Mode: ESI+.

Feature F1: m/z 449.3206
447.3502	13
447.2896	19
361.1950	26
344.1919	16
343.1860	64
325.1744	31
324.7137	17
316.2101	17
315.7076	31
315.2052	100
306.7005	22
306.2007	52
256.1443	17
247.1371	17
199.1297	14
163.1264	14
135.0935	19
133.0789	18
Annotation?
Unknown. Retention 7.4 min.

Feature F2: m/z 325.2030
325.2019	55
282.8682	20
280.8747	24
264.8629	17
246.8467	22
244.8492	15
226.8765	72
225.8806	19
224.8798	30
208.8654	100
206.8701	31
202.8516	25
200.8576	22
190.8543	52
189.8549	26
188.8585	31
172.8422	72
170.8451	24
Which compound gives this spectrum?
No confident match or formula. Retention 12.5 min.

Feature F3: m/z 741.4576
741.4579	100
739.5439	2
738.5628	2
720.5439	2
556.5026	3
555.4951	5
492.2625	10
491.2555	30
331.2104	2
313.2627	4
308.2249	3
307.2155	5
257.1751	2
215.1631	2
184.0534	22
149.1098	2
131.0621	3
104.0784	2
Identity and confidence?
No annotation. Retention 8.4 min.

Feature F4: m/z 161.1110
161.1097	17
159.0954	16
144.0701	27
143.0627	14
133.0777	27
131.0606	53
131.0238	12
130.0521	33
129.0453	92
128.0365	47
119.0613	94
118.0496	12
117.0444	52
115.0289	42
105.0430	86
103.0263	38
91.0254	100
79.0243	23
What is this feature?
No annotation. Retention 5.8 min.

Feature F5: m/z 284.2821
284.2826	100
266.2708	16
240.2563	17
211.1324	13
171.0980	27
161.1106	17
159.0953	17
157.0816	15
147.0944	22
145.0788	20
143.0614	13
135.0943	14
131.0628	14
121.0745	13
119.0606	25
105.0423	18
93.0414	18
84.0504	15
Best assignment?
Mass differences fit H2O to 266.2708. Retention 8.9 min.

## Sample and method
Species: Sarcophyton glaucum
MS platform: maXis
Sample metadata: extract: dichloromethane-methanol (1:1); method: C18 reverse phase, ESI positive, maXis; setting: Turtle Cove; strain: S. glaucum clade F; latitude and longitude as deposited: 7.08 N, 134.26 E; material: soft coral crude extract
Study: Sarcophyton coral samples from Palau
